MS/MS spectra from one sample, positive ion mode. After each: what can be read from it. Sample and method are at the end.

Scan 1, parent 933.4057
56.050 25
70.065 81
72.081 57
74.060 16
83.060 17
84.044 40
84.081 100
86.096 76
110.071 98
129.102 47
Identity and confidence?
By mass alone: 110.071 C5H8N3+, 86.096 C5H12N+, 84.081 C5H10N+, 84.044 C4H6NO+, 83.060 C4H7N2+, 74.060 C3H8NO+, 72.081 C4H10N+, 70.065 C4H8N+, 56.050 C3H6N+. Retention time: 4.2 min.

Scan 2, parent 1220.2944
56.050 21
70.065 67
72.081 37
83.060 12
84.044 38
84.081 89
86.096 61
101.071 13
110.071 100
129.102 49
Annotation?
By mass alone: 110.071 C5H8N3+, 101.071 C4H9N2O+, 86.096 C5H12N+, 84.081 C5H10N+, 84.044 C4H6NO+, 83.060 C4H7N2+, 72.081 C4H10N+, 70.065 C4H8N+, 56.050 C3H6N+. Retention time: 4.4 min.

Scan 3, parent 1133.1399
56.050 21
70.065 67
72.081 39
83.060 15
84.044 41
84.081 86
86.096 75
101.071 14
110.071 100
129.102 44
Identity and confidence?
By mass alone: 110.071 C5H8N3+, 101.071 C4H9N2O+, 86.096 C5H12N+, 84.081 C5H10N+, 84.044 C4H6NO+, 83.060 C4H7N2+, 72.081 C4H10N+, 70.065 C4H8N+, 56.050 C3H6N+. Retention time: 4.2 min.

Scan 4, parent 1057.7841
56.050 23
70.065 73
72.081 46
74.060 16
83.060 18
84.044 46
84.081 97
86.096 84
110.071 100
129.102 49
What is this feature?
By mass alone: 110.071 C5H8N3+, 86.096 C5H12N+, 84.081 C5H10N+, 84.044 C4H6NO+, 83.060 C4H7N2+, 74.060 C3H8NO+, 72.081 C4H10N+, 70.065 C4H8N+, 56.050 C3H6N+. Retention time: 4.2 min.

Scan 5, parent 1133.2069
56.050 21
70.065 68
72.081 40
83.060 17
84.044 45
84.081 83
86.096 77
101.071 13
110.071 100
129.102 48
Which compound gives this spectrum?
By mass alone: 110.071 C5H8N3+, 101.071 C4H9N2O+, 86.096 C5H12N+, 84.081 C5H10N+, 84.044 C4H6NO+, 83.060 C4H7N2+, 72.081 C4H10N+, 70.065 C4H8N+, 56.050 C3H6N+. Retention time: 4.2 min.

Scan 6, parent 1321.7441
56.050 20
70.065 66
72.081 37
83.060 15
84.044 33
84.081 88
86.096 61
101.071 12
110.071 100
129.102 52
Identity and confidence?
By mass alone: 110.071 C5H8N3+, 101.071 C4H9N2O+, 86.096 C5H12N+, 84.081 C5H10N+, 84.044 C4H6NO+, 83.060 C4H7N2+, 72.081 C4H10N+, 70.065 C4H8N+, 56.050 C3H6N+. Retention time: 4.2 min.

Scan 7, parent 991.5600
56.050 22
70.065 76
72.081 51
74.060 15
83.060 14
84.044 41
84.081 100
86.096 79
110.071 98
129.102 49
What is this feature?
By mass alone: 110.071 C5H8N3+, 86.096 C5H12N+, 84.081 C5H10N+, 84.044 C4H6NO+, 83.060 C4H7N2+, 74.060 C3H8NO+, 72.081 C4H10N+, 70.065 C4H8N+, 56.050 C3H6N+. Retention time: 4.2 min.

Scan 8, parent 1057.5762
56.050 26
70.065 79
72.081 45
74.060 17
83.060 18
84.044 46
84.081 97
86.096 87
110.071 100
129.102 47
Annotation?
By mass alone: 110.071 C5H8N3+, 86.096 C5H12N+, 84.081 C5H10N+, 84.044 C4H6NO+, 83.060 C4H7N2+, 74.060 C3H8NO+, 72.081 C4H10N+, 70.065 C4H8N+, 56.050 C3H6N+. Retention time: 4.3 min.

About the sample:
Organism: Mus musculus
Instrument: Q Exactive
Material: liver
Extract: 70% methanol
Data set: BAAT knockout mouse metabolome
MassIVE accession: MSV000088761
